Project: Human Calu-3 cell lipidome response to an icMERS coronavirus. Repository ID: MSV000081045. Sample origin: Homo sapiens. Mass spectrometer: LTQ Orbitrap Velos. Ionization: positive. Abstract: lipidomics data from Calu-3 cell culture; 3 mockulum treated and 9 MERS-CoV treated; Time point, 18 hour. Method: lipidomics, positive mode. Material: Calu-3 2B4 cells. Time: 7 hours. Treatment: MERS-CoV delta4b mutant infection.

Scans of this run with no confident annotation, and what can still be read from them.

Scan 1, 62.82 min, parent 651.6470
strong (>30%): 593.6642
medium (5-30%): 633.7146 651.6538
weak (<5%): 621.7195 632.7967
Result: Likely inorganic or metal-containing ion. Confidence 0.80.

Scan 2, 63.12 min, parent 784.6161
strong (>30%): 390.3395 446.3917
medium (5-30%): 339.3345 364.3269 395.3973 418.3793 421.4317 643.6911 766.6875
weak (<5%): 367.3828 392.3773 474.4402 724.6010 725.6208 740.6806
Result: Ion formula C45H87NO7P+; adduct and structure open. This scan alone may not settle the call.

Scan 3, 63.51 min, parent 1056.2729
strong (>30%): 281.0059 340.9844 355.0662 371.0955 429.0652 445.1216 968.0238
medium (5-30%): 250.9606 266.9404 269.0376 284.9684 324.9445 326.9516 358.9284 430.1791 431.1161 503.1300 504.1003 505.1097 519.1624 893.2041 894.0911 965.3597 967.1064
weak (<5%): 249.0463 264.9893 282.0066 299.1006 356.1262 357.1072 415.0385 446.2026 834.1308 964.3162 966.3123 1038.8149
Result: Likely siloxane background ion. This scan alone may not settle the call. Confidence 0.93.

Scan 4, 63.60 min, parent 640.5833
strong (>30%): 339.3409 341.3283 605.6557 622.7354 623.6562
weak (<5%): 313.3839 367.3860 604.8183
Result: Best ion formula, uncertain: C39H78NO5+. Some main peaks are unassigned, so the spectrum may be mixed.

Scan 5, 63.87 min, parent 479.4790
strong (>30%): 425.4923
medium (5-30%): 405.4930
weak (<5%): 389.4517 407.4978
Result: Best ion formula, uncertain: C32H63O2+. This scan alone may not settle the call. Some main peaks are unassigned, so the spectrum may be mixed.

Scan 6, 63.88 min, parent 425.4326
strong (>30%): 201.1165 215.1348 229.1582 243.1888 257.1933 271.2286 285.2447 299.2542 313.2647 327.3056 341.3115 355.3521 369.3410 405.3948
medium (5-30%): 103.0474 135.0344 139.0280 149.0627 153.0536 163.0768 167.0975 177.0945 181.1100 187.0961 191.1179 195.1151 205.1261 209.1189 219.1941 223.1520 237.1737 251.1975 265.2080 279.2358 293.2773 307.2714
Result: Best ion formula, uncertain: C28H57O2+. Some main peaks are unassigned, so the spectrum may be mixed.

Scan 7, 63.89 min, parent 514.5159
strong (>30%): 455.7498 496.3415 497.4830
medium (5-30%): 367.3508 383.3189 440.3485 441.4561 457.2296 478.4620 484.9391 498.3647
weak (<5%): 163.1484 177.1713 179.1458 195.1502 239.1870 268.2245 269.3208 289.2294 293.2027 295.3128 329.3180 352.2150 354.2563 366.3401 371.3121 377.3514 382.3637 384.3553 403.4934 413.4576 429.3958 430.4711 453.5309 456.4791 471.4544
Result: Best ion formula, uncertain: C32H68NO3+. This scan alone may not settle the call.

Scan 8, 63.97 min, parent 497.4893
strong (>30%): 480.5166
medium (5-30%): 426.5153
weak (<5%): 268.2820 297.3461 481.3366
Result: Best ion formula, uncertain: C32H65O3+. This scan alone may not settle the call.

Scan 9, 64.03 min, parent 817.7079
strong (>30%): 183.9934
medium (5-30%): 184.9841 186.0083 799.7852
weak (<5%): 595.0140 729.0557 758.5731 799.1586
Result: Best ion formula, uncertain: C47H98N2O6P+. Another ion of the same compound would help confirm this.

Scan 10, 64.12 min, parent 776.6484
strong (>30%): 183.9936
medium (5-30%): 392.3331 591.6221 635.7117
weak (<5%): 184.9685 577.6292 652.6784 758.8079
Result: Best ion formula, uncertain: C44H91NO7P+. This scan alone may not settle the call.

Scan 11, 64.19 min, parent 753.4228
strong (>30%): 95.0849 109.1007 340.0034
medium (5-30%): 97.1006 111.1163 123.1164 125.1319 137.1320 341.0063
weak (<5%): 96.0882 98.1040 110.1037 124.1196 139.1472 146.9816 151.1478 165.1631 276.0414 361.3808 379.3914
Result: By mass alone: 137.1320 C10H17+, 125.1319 C9H17+, 123.1164 C9H15+, 111.1163 C8H15+, 109.1007 C8H13+, 97.1006 C7H13+, 95.0849 C7H11+.

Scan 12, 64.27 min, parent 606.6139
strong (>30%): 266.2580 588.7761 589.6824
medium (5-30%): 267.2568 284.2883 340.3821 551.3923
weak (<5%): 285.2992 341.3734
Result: Ion formula C40H80NO2+; adduct and structure open. This scan alone may not settle the call. Some main peaks are unassigned, so the spectrum may be mixed.

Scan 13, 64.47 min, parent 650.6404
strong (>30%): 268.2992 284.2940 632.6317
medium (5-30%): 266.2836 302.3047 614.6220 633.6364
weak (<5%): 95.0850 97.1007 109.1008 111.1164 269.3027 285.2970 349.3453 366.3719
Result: Tentatively the lipid Cer 42:1;O2 (C42H83NO3, [M+H]+). Confidence 0.66.
Peaks:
266.2836 = C18H36N+
268.2992 = C18H38N+
284.2940 = C18H38NO+
302.3047 = C18H40NO2+
614.6220 = C42H80NO+ (2 H2O lost)
632.6317 = C42H82NO2+ (H2O lost)

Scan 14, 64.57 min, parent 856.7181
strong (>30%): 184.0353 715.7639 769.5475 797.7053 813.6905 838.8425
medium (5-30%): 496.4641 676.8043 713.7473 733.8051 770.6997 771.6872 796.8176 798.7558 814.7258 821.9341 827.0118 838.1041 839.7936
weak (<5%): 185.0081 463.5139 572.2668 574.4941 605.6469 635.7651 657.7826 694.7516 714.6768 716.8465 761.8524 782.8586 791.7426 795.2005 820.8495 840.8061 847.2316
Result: Best ion formula, uncertain: C50H98NO9+. This scan alone may not settle the call. Some main peaks are unassigned, so the spectrum may be mixed.

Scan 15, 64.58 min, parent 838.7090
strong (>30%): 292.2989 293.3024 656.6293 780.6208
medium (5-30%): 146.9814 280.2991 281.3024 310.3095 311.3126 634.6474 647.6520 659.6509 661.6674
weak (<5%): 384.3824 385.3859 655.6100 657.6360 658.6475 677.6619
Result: Tentatively the lipid HexCer 44:2;O2 (C50H95NO8, [M+H]+). Confidence 0.57.
Peaks:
280.2991 = C19H38N+
292.2989 = C20H38N+
310.3095 = C20H40NO+
634.6474 = C42H84NO2+

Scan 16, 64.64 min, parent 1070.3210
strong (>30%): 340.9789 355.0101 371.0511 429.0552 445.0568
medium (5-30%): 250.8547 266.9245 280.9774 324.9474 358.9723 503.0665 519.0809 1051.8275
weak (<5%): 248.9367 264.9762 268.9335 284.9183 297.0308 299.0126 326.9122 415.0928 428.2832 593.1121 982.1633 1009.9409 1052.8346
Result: Likely siloxane background ion. This scan alone may not settle the call. Confidence 0.93.
